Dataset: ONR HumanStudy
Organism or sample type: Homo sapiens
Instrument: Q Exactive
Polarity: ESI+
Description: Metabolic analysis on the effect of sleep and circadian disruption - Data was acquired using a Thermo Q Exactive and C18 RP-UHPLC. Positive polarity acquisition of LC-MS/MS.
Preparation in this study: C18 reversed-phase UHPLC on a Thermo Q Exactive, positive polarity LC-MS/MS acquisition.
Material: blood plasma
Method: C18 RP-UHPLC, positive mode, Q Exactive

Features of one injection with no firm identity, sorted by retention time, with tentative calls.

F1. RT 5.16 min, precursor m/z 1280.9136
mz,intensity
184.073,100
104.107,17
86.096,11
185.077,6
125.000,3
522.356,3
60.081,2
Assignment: Small ions: 104.107 C5H14NO+, 86.096 C5H12N+. Formula: undetermined. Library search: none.

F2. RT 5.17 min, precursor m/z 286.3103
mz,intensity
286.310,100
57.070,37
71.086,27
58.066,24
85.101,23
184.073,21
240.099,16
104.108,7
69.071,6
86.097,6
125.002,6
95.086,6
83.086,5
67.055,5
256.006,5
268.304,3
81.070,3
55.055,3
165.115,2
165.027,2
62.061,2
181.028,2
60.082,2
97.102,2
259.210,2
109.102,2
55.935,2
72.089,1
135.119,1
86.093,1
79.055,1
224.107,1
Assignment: Tentative formulas, best first: C18H40NO+ (65% of fragment height). The first would be C18H39NO as [M+H]+. Assuming C18H40NO+: fragments: 109.102 C8H13+, 97.102 C7H13+, 95.086 C7H11+, 86.097 C5H12N+, 85.101 C6H13+, 83.086 C6H11+, 81.070 C6H9+, 71.086 C5H11+, 69.071 C5H9+, 67.055 C5H7+, 62.061 C2H8NO+, 60.082 C3H10N+, 58.066 C3H8N+, 57.070 C4H9+, 55.055 C4H7+. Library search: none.

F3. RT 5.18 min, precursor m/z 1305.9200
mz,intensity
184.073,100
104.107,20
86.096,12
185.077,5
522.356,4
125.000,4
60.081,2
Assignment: Small ions: 104.107 C5H14NO+, 86.096 C5H12N+. Formula: undetermined. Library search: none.

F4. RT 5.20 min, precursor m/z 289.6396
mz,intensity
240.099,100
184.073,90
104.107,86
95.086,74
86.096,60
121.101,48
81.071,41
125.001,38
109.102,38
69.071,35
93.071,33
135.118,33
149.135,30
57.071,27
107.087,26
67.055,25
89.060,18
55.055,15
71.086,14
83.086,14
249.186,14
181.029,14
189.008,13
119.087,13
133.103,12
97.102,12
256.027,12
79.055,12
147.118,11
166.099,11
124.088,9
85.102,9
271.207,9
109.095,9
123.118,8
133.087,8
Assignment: Small ions: 89.060 C4H9O2+, 86.096 C5H12N+, 85.102 C6H13+, 83.086 C6H11+, 81.071 C6H9+, 79.055 C6H7+, 71.086 C5H11+, 69.071 C5H9+, 67.055 C5H7+, 57.071 C4H9+, 55.055 C4H7+. Formula: undetermined. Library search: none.

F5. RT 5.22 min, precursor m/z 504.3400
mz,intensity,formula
104.107,100,C5H14NO+
86.096,47,C5H12N+
184.073,32,
125.000,21,
181.026,16,
445.269,11,C21H43NaO6P+ (C3H9N lost)
240.099,10,
504.342,8,precursor
60.081,5,C3H10N+
365.304,4,
446.271,4,
95.086,3,
71.074,3,
81.071,3,
Assignment: Tentatively the lipid LPC O-16:0 (C24H52NO6P, [M+Na]+). Confidence 0.60.

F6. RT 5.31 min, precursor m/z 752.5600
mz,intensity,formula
184.073,100,C5H15NO4P+
86.096,71,C5H12N+
146.982,64,
361.273,35,C23H37O3+
570.521,31,
95.085,28,C7H11+
81.070,24,C6H9+
392.293,24,
93.070,20,C7H9+
71.086,19,C5H11+
67.054,18,C5H7+
57.070,17,C4H9+
79.054,17,C6H7+
694.512,16,
91.055,16,C7H7+
69.070,14,C5H9+
107.086,13,C8H11+
203.182,13,
119.087,13,
83.086,12,C6H11+
362.284,12,
105.071,12,
109.102,11,
121.102,10,
294.320,10,
568.516,10,
85.102,10,C6H13+
97.102,9,C7H13+
57.034,8,C3H5O+
133.103,8,
185.079,8,
117.071,7,
129.055,6,C6H9O3+
363.292,5,
97.066,5,C6H9O+
447.352,5,
Assignment: The ion is C43H79NO7P+. A better scan would help confirm this. Confidence 0.93.

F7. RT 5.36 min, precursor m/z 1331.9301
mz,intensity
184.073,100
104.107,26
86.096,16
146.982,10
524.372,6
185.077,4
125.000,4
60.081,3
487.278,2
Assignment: Small ions: 104.107 C5H14NO+, 86.096 C5H12N+. Formula: undetermined. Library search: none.

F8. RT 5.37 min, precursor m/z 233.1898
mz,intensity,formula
233.190,100,precursor
217.159,10,C15H21O+ (CH4 lost)
57.070,3,C4H9+ (C12H16O lost)
87.044,3,
218.162,2,
73.029,1,
172.099,1,
Assignment: Tentative composition C16H25O+. A better scan would help confirm this. Confidence 0.88.

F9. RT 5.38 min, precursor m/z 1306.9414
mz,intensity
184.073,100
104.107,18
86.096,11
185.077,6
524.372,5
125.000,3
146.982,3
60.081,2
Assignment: Small ions: 104.107 C5H14NO+, 86.096 C5H12N+. Formula: undetermined. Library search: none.

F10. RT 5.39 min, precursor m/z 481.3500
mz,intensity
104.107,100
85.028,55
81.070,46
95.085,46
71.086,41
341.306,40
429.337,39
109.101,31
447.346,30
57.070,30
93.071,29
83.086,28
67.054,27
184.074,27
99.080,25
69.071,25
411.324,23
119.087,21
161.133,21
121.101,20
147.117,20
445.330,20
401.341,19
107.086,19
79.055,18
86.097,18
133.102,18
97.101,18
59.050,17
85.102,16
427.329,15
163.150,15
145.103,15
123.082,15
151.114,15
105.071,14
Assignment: Neutral losses: 2 H2O to 445.330. Small ions: 161.133 C12H17+, 147.117 C11H15+, 133.102 C10H13+, 121.101 C9H13+, 109.101 C8H13+, 107.086 C8H11+, 104.107 C5H14NO+, 97.101 C7H13+, 95.085 C7H11+, 93.071 C7H9+, 86.097 C5H12N+, 85.102 C6H13+, 85.028 C4H5O2+, 83.086 C6H11+, 81.070 C6H9+, 79.055 C6H7+, 71.086 C5H11+, 69.071 C5H9+, 67.054 C5H7+, 59.050 C3H7O+, 57.070 C4H9+. Formula: undetermined. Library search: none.

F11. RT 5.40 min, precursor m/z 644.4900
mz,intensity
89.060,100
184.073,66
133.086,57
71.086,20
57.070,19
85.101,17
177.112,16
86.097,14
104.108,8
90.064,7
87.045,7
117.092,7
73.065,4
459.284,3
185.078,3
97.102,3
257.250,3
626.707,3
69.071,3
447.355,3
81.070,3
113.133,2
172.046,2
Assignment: Small ions: 117.092 C6H13O2+, 104.108 C5H14NO+, 89.060 C4H9O2+, 87.045 C4H7O2+, 86.097 C5H12N+, 85.101 C6H13+, 71.086 C5H11+, 57.070 C4H9+. Formula: undetermined. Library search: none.

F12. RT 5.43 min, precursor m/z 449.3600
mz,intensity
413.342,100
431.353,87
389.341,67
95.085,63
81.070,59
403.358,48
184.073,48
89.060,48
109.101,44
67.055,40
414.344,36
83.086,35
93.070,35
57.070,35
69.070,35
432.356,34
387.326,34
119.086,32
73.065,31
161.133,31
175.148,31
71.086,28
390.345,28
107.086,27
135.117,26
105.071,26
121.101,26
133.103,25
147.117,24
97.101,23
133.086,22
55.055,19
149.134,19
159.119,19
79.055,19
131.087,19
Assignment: Neutral losses: C2H4O2 to 389.341. Small ions: 161.133 C12H17+, 147.117 C11H15+, 135.117 C10H15+, 133.086 C6H13O3+, 121.101 C9H13+, 119.086 C9H11+, 109.101 C8H13+, 107.086 C8H11+, 97.101 C7H13+, 95.085 C7H11+, 93.070 C7H9+, 89.060 C4H9O2+, 83.086 C6H11+, 81.070 C6H9+, 79.055 C6H7+, 73.065 C4H9O+, 71.086 C5H11+, 69.070 C5H9+, 67.055 C5H7+, 57.070 C4H9+, 55.055 C4H7+. Formula: undetermined. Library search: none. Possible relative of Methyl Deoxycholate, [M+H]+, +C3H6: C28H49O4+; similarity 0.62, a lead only.

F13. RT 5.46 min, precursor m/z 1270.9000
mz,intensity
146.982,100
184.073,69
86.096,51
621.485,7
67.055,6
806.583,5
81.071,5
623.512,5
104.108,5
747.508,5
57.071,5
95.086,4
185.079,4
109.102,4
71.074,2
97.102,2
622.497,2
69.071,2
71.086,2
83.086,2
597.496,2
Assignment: Small ions: 86.096 C5H12N+, 81.071 C6H9+, 67.055 C5H7+. Formula: undetermined. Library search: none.

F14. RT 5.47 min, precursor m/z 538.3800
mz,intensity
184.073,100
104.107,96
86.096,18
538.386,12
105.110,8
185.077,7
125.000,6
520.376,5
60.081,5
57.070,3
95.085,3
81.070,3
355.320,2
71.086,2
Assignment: Small ions: 104.107 C5H14NO+, 86.096 C5H12N+. Formula: undetermined. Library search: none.

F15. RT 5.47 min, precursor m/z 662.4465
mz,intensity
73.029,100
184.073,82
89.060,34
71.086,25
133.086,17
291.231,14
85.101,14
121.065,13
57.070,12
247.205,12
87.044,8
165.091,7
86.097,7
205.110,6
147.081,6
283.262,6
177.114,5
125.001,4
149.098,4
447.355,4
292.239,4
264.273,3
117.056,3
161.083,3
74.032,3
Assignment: Small ions: 89.060 C4H9O2+, 87.044 C4H7O2+, 86.097 C5H12N+, 85.101 C6H13+, 73.029 C3H5O2+, 71.086 C5H11+, 57.070 C4H9+. Formula: undetermined. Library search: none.

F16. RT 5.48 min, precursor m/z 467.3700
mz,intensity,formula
403.357,100,C27H47O2+ (CH2O2 + H2O lost)
81.070,39,C6H9+
431.352,35,C28H47O3+ (2 H2O lost)
404.360,34,
95.085,32,C7H11+
413.343,26,C28H45O2+ (3 H2O lost)
71.086,25,C5H11+
109.101,23,C8H13+
291.231,20,C19H31O2+ (C9H20O3 lost)
67.055,19,C5H7+
57.070,19,C4H9+
121.101,18,C9H13+
83.086,16,C6H11+
184.073,16,C9H12O4+•
415.360,15,
93.070,15,C7H9+
69.070,15,C5H9+
123.117,15,C9H15+
107.085,15,C8H11+
135.117,14,C10H15+
432.356,13,
317.247,13,
97.101,13,C7H13+
119.086,13,C9H11+
149.134,12,
99.080,12,C6H11O+
133.101,12,C10H13+
147.117,11,C11H15+
137.133,11,C10H17+
175.148,11,C13H19+
163.148,11,C12H19+
414.347,10,
188.071,10,
161.133,10,C12H17+
333.277,9,C22H37O2+ (C6H14O3 lost)
141.127,8,C9H17O+
Assignment: Tentative composition C28H51O5+. Confidence 0.89.
